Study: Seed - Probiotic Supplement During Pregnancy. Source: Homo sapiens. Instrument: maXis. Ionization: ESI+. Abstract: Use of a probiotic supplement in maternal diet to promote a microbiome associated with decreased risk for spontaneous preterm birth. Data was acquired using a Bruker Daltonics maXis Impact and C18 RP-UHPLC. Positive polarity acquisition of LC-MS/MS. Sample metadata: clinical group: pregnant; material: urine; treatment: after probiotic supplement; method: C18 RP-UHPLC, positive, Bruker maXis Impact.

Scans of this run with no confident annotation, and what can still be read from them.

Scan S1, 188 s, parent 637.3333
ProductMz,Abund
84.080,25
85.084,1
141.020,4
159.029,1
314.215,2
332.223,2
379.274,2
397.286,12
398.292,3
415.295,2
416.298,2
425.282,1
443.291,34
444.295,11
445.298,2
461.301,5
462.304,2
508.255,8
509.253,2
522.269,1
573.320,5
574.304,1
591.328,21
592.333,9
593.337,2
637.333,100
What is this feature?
Neutral losses: CH2O2 to 591.328, C6H8O6 to 461.301. Fragments with one fitting formula: 141.020 C6H5O4+, 84.080 C5H10N+. Commonly read as 84.080 (lysine or pipecolate immonium), though other structures fit.

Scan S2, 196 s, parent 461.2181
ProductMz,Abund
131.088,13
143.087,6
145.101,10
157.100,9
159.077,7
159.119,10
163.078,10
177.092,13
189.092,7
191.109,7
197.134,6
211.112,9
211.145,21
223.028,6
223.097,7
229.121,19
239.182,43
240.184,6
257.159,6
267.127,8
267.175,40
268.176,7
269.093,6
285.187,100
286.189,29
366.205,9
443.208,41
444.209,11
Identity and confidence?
Neutral losses: H2O to 443.208. Fragments with one fitting formula: 159.077 C6H11N2O3+. Candidate ion formulas, none certain: C24H30N4NaO4+ (score 0.10, explains 81%).

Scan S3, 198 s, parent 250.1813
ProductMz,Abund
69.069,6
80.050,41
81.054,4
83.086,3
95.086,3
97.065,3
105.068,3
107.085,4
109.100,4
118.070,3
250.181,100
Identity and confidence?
The ion is C15H24NO2+. A better scan would help confirm this.
Peak assignments: 80.050 C5H6N+; 83.086 C6H11+; 95.086 C7H11+; 97.065 C6H9O+; 107.085 C8H11+; 250.181 C15H24NO2+ (precursor)

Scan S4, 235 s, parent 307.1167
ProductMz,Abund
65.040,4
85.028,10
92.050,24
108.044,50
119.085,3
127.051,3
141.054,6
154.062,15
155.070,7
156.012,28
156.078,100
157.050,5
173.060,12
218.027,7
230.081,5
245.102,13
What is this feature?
Fragments with one fitting formula: 156.078 C6H10N3O2+, 154.062 C6H8N3O2+, 92.050 C6H6N+, 85.028 C4H5O2+. Candidate ion formulas, none certain: C12H15N6O4+ (score 0.16, explains 75%).

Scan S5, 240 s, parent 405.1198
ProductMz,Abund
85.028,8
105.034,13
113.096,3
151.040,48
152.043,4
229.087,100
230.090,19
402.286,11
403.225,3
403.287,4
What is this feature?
Likely formula C20H20O9 ([M+H]+, ion C20H21O9+). Another ion of the same compound would help confirm this.
Peak assignments: 85.028 C4H5O2+; 105.034 C7H5O+; 151.040 C8H7O3+; 229.087 C14H13O3+

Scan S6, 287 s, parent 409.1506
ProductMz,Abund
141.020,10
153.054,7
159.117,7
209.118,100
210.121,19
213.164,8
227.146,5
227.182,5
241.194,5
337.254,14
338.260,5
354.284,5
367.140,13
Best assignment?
Neutral losses: C2H2O to 367.140. Fragments with one fitting formula: 159.117 C12H15+.
